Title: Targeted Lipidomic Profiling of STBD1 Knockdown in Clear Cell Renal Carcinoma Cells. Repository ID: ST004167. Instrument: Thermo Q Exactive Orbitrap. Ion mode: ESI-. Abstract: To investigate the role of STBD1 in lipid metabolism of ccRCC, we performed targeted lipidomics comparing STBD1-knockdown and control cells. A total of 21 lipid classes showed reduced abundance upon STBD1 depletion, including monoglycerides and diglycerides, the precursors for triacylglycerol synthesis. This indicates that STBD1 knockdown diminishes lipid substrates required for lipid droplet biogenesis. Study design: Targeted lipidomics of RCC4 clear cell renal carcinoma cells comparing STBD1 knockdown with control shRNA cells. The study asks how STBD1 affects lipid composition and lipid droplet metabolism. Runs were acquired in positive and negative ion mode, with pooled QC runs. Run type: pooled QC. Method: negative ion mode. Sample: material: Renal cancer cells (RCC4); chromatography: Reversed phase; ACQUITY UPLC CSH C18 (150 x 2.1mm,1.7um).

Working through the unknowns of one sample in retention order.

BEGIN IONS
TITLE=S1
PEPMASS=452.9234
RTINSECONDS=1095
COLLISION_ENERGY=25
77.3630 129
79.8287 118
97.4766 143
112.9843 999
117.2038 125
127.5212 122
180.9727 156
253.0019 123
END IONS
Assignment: Reads as inorganic or metal-containing ion. This scan alone may not settle the call. (p = 0.78)

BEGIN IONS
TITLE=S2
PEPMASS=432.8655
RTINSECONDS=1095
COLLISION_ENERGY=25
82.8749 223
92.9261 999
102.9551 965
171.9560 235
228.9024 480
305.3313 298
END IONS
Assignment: Reads as inorganic or metal-containing ion. (p = 0.80)

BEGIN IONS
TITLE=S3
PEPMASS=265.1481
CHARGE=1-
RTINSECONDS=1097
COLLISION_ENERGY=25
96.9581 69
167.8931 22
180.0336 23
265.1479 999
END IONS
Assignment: Tentative composition C12H25O4S-.

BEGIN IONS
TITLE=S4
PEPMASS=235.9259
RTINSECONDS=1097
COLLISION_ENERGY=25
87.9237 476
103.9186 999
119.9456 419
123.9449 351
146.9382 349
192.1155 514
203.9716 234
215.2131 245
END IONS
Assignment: Reads as inorganic or metal-containing ion. (p = 0.80)

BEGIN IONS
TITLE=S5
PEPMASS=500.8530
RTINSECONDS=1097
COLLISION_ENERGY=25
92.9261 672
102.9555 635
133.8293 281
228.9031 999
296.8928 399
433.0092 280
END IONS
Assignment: Reads as inorganic or metal-containing ion. (p = 0.80)

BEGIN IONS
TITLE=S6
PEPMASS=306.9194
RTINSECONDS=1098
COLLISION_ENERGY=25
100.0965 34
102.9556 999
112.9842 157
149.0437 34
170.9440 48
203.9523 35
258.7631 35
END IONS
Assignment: Reads as salt cluster ion (C4O4ClF6Na2-). (p = 0.94)

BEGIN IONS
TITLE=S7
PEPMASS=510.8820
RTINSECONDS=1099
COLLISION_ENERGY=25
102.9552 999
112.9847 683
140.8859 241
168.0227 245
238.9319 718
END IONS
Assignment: Reads as inorganic or metal-containing ion. This scan alone may not settle the call. (p = 0.78)

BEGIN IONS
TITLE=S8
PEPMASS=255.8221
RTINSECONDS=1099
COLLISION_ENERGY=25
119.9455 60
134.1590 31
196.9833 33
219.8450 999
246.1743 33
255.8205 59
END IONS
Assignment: Reads as inorganic or metal-containing ion. (p = 0.65)
